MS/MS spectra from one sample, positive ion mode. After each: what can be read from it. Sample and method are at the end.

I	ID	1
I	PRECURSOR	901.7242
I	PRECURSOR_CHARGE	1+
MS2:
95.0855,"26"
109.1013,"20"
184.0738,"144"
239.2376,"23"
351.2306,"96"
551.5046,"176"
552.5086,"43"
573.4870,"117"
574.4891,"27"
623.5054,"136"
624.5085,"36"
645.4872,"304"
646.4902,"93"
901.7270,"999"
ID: Small ions: 109.1013 C8H13+, 95.0855 C7H11+. RT 4207 s.

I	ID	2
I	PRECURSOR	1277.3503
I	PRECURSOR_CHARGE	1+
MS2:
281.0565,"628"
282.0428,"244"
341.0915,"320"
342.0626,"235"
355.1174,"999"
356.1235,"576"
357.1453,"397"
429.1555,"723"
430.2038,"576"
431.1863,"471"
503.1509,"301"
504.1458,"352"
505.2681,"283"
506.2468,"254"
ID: Likely siloxane background ion. This scan alone may not settle the call. Confidence 0.93. RT 4203 s.

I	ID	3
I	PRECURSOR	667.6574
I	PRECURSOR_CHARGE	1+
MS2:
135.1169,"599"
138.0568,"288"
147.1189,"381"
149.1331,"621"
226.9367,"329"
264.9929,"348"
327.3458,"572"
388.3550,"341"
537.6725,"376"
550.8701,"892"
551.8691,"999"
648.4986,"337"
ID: Tentative composition C43H87O4+. This scan alone may not settle the call. RT 4160 s.

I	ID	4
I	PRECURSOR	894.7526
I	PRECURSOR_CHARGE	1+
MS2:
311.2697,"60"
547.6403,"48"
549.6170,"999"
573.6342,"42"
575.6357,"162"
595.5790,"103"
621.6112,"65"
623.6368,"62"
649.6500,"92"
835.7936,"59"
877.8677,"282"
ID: Tentative composition C57H100NO6+. RT 4151 s.

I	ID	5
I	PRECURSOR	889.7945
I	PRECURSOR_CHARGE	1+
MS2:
95.0853,"352" = C7H11+
109.1010,"263" = C8H13+
121.1013,"281" = C9H13+
123.1168,"195" = C9H15+
184.0752,"168" = C12H10NO+
313.2531,"999" = C22H33O+
533.4739,"307"
551.4768,"387" = C33H63N2O4+
559.4851,"230" = C35H63N2O3+
577.5056,"213" = C36H67NO4+•
579.5316,"190"
589.5111,"183"
831.1494,"266"
832.1516,"168"
ID: Tentative composition C55H105N2O6+. Another ion of the same compound would help confirm this. Confidence 0.52. RT 4225 s.

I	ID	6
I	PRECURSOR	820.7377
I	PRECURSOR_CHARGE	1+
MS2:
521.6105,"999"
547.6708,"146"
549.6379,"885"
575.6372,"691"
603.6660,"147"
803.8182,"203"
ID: Tentative composition C51H98NO6+. This scan alone may not settle the call. RT 4172 s.

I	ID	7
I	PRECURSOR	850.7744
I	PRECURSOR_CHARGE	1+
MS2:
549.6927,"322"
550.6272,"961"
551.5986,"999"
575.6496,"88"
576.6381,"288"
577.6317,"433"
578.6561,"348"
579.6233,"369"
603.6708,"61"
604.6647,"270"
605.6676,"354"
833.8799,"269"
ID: Tentative composition C53H102NO6+. The selected precursor is its M+2 isotope peak. Confidence 0.65. RT 4224 s.

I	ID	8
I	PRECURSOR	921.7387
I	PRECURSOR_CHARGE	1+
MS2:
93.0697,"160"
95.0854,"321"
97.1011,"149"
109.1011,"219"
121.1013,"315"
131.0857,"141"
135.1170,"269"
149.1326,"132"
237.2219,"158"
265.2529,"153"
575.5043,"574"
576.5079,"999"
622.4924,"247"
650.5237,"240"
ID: Small ions: 149.1326 C11H17+, 135.1170 C10H15+, 131.0857 C10H11+, 121.1013 C9H13+, 109.1011 C8H13+, 97.1011 C7H13+, 95.0854 C7H11+, 93.0697 C7H9+. RT 4161 s.

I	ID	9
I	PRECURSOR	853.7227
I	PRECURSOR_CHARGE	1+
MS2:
95.0855,"294" = C7H11+
97.1012,"137" = C7H13+
109.1013,"190" = C8H13+
121.1015,"144" = C9H13+
135.1172,"149" = C10H15+
265.2533,"152" = C18H33O+
549.4890,"649" = C35H65O4+
550.4926,"145"
571.4715,"289"
575.5054,"225" = C37H67O4+
577.5198,"233"
597.4867,"128" = C37H66NaO4+
603.5364,"161" = C39H71O4+
853.7280,"999" = C53H98NaO6+ precursor
ID: Tentative composition C53H98NaO6+. RT 4226 s.

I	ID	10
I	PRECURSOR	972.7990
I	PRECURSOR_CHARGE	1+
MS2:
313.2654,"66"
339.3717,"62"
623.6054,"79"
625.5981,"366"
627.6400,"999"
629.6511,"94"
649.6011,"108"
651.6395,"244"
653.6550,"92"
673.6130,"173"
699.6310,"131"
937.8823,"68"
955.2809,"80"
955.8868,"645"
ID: Tentative composition C63H106NO6+. RT 4189 s.

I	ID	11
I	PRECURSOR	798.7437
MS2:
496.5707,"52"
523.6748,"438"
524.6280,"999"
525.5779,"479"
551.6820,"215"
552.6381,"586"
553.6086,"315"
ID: Tentative composition C49H98NO6+. The selected precursor is its M+2 isotope peak. RT 4222 s.

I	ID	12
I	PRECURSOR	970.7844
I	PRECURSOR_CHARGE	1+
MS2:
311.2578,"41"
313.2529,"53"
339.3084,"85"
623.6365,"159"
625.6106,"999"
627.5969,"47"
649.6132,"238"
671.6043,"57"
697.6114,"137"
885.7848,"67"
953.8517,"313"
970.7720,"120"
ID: Tentative composition C63H104NO6+. This scan alone may not settle the call. RT 4165 s.

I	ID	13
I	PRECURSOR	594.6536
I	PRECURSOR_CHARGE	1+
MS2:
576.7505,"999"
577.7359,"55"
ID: Likely inorganic or metal-containing ion. This scan alone may not settle the call. Confidence 0.78. RT 4214 s.

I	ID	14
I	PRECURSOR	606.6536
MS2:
284.2955,"357" = C18H38NO+
285.2986,"19"
300.3269,"26" = C19H42NO+
312.3270,"18" = C20H42NO+
340.3585,"352" = C22H46NO+
341.3612,"23"
356.3896,"30" = C23H50NO+
606.6564,"999" = C41H84NO+ precursor
ID: Tentative composition C41H84NO+. Confidence 0.67. RT 4132 s.
Ranked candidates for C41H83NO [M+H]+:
- CCCCCCCCCCCCCCCCCCCCCC(=O)NCCCCCCCCCCCCCCCCCCC (in silico) 7%
- CCCCCCCCCCCCCCCCCCCCCCCNC(=O)CCCCCCCCCCCCCCCCC (in silico) 5%
- something else 88%

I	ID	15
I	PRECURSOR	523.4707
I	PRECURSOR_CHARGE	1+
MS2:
95.0855,"586" = C7H11+
97.1012,"177" = C7H13+
109.1012,"432" = C8H13+
111.1169,"121" = C8H15+
123.1170,"242" = C9H15+
137.1328,"138" = C10H17+
151.1485,"43" = C11H19+
193.1956,"34" = C14H25+
211.2061,"214" = C14H27O+
221.2268,"27" = C16H29+
239.2376,"131" = C16H31O+
254.2846,"27"
523.4721,"999" = C33H63O4+ precursor
ID: Tentative composition C33H63O4+. RT 4172 s.

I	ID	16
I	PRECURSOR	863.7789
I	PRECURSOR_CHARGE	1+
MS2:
95.0853,"854" = C7H11+
97.1017,"268" = C7H13+
109.1012,"577" = C8H13+
121.1017,"345" = C9H13+
123.1171,"283" = C9H15+
135.1178,"277" = C10H15+
313.2519,"651" = C22H33O+
550.5927,"912" = C37H76NO+
551.4844,"267"
590.6579,"693" = C41H84N+
606.6552,"956" = C41H84NO+
607.6589,"294"
844.9220,"999"
845.9300,"394"
ID: Tentative composition C53H103N2O6+. Another ion of the same compound would help confirm this. Confidence 0.80. RT 4222 s.

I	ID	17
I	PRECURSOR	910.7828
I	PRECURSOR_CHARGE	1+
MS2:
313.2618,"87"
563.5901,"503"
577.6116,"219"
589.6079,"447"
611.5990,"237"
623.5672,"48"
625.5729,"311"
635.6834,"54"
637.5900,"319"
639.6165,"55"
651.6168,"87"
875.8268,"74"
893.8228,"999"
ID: Tentative composition C58H104NO6+. RT 4209 s.

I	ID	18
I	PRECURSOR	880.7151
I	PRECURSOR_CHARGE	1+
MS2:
121.1015,"60" = C9H13+
146.9820,"148"
184.0737,"999" = C5H15NO4P+
197.0809,"132" = C10H13O4+
248.1225,"42"
350.9936,"44"
643.0657,"43"
659.5242,"43"
675.6683,"101"
719.2296,"43"
821.6388,"158"
ID: Probably PC O-44:4, C52H98NO7P, as [M+H]+. Confidence 0.73. RT 4159 s.

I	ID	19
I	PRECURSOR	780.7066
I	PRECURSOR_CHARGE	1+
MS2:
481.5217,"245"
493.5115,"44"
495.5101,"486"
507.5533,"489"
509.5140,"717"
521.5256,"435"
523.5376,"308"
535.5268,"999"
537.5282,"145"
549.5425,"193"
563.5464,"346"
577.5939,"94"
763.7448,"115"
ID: Tentative composition C48H94NO6+. This scan alone may not settle the call. RT 4148 s.

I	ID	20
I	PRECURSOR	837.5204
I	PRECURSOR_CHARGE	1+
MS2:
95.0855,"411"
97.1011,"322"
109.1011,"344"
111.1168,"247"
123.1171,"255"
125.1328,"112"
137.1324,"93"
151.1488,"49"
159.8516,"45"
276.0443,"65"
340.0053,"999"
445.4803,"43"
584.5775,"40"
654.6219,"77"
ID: Small ions: 137.1324 C10H17+, 125.1328 C9H17+, 123.1171 C9H15+, 111.1168 C8H15+, 109.1011 C8H13+, 97.1011 C7H13+, 95.0855 C7H11+. RT 4116 s.

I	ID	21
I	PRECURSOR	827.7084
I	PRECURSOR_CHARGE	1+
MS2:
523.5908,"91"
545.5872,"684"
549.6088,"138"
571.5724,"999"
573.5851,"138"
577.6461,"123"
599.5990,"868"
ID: Ion formula C51H96NaO6+; adduct and structure open. This scan alone may not settle the call. RT 4221 s.

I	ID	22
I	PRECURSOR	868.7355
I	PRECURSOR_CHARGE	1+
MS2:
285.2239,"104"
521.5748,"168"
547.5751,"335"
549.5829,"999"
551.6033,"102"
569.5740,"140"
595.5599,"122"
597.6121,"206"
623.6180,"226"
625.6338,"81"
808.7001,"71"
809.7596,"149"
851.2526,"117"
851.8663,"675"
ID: Tentative composition C55H98NO6+. RT 4135 s.

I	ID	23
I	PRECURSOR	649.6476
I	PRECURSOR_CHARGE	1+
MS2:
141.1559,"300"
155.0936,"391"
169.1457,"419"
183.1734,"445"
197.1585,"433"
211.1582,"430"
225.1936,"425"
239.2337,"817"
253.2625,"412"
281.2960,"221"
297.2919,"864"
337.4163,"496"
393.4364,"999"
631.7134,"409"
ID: Tentative composition C43H85O3+. Another ion of the same compound would help confirm this. Much of the strong signal is not assigned to this ion. RT 4157 s.

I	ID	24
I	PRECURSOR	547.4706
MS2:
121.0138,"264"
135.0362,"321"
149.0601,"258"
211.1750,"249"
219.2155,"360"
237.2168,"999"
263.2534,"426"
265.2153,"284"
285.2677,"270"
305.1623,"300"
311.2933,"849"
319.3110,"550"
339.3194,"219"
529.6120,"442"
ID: Ion formula C35H63O4+; adduct and structure open. This scan alone may not settle the call. Much of the strong signal is not assigned to this ion. RT 4187 s.

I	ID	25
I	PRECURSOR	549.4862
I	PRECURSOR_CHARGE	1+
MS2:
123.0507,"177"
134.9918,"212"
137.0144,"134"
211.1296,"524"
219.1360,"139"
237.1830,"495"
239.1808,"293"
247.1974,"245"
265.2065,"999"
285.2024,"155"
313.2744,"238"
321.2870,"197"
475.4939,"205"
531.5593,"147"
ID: Ion formula C35H65O4+; adduct and structure open. This scan alone may not settle the call. Much of the strong signal is not assigned to this ion. RT 4173 s.

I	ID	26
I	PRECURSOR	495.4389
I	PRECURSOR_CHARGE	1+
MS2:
95.0855,"999" = C7H11+
97.1012,"176" = C7H13+
109.1012,"652" = C8H13+
111.1170,"114" = C8H15+
123.1170,"267" = C9H15+
137.1327,"110" = C10H17+
183.1746,"86" = C12H23O+
211.2060,"104" = C14H27O+
327.0783,"169"
383.1415,"303"
439.2042,"201"
495.4395,"144" = C31H59O4+ precursor
ID: Tentative composition C31H59O4+. RT 4178 s.

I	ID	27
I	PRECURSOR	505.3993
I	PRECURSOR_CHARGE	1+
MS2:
95.0855,"999" = C7H11+
97.1010,"681" = C7H13+
107.0857,"148" = C8H11+
109.1013,"879" = C8H13+
111.1170,"299" = C8H15+
121.1012,"234" = C9H13+
123.1171,"557" = C9H15+
135.1167,"195" = C10H15+
137.1329,"299" = C10H17+
138.0006,"288"
149.1335,"205" = C11H17+
151.1478,"192" = C11H19+
163.0159,"199"
163.1490,"170" = C12H19+
ID: Tentative composition C30H53N2O4+. This scan alone may not settle the call. Confidence 0.71. RT 4151 s.

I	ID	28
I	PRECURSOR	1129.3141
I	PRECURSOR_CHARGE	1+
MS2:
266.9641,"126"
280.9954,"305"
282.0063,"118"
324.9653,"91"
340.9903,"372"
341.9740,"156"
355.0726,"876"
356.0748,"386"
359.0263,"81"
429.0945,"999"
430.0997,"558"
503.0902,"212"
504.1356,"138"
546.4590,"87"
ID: Likely siloxane background ion. This scan alone may not settle the call. Confidence 0.93. RT 4137 s.

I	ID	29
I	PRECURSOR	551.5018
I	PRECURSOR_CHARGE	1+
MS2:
95.0855,"616" = C7H11+
96.0887,"54"
97.1011,"206" = C7H13+
109.1012,"433" = C8H13+
111.1169,"86" = C8H15+
121.1014,"58" = C9H13+
123.1170,"244" = C9H15+
135.1171,"58" = C10H15+
137.1328,"134" = C10H17+
151.1484,"55" = C11H19+
221.2271,"53" = C16H29+
239.2374,"228" = C16H31O+
296.3318,"61"
551.5026,"999" = C35H67O4+ precursor
ID: Tentative composition C35H67O4+. This scan alone may not settle the call. Confidence 0.79. RT 4224 s.

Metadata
Organism: Homo sapiens
Acquired on: LTQ Orbitrap Velos
Study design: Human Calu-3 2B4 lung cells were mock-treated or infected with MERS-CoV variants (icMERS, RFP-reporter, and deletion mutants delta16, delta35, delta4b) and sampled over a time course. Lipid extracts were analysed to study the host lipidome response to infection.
Run details: time: 0 hours; treatment: MERS-CoV delta4b mutant infection; material: Calu-3 2B4 cells; method: lipidomics, positive mode
Dataset: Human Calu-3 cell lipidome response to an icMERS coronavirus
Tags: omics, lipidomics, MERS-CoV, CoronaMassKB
